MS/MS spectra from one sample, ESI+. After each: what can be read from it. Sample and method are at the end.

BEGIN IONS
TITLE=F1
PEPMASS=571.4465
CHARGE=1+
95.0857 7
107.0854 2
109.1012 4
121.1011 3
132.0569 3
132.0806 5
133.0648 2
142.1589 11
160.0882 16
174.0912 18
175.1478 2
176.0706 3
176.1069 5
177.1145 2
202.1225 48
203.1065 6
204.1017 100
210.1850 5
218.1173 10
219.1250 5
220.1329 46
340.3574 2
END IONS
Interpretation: Small ions: 142.1589 C9H20N+, 95.0857 C7H11+. Formula candidates: C35H59N2O4+ (100% of fragment height). Eluted at 1795 s.

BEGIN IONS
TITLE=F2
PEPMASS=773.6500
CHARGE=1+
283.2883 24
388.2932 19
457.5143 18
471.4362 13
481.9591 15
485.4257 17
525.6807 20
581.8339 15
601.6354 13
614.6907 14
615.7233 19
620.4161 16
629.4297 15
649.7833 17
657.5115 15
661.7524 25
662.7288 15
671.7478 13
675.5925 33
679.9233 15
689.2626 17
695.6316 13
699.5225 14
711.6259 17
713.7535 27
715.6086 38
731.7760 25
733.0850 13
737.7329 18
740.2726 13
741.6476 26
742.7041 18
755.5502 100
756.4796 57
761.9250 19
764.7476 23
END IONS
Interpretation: Composition C44H90N2O6P+; not identified further. This scan alone may not settle the call. Eluted at 1691 s.

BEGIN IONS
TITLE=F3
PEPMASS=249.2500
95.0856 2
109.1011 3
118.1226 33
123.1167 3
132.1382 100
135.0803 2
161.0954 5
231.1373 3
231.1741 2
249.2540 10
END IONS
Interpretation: Unknown. Eluted at 1971 s.

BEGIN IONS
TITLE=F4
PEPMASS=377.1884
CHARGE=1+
251.0464 100 C12H12O4P+
377.1863 5 C21H30O4P+ (precursor)
END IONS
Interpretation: Tentative composition C21H30O4P+. Eluted at 1559 s.
Ranked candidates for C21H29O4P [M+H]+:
CCCCCC(CC)COP(=O)(Oc1ccccc1)Oc1ccccc1 (in silico): 0.10
none of these: 0.90

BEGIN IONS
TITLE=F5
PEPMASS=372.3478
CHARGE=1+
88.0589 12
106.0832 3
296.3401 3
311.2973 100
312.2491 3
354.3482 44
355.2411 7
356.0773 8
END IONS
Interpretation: Composition C22H46NO3+; not identified further. This scan alone may not settle the call. Eluted at 1870 s.

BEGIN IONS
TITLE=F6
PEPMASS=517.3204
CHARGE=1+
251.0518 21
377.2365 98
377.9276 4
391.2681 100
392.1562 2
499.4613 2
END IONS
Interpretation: Formula candidates: C27H49O7S+ (83% of fragment height). Eluted at 1622 s.

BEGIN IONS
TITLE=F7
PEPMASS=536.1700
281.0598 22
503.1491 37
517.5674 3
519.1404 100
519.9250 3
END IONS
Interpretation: Formula candidates: C24H30N3O9S+ (85% of fragment height); C32H26NO7+ (85% of fragment height); C18H31N3NaO14+ (85% of fragment height). Eluted at 1674 s.

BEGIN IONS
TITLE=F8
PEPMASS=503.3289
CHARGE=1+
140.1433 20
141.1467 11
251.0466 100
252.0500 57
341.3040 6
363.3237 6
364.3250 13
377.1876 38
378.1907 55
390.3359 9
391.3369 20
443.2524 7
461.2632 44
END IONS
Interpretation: Tentative composition C30H48O4P+. Eluted at 1492 s.

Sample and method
Organism or sample type: Homo sapiens
Mass spectrometer: LTQ Orbitrap Velos
Material: primary lung fibroblasts
Method: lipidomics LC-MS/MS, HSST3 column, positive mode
Time: 36 h
Treatment: mock infection (control)
Dataset: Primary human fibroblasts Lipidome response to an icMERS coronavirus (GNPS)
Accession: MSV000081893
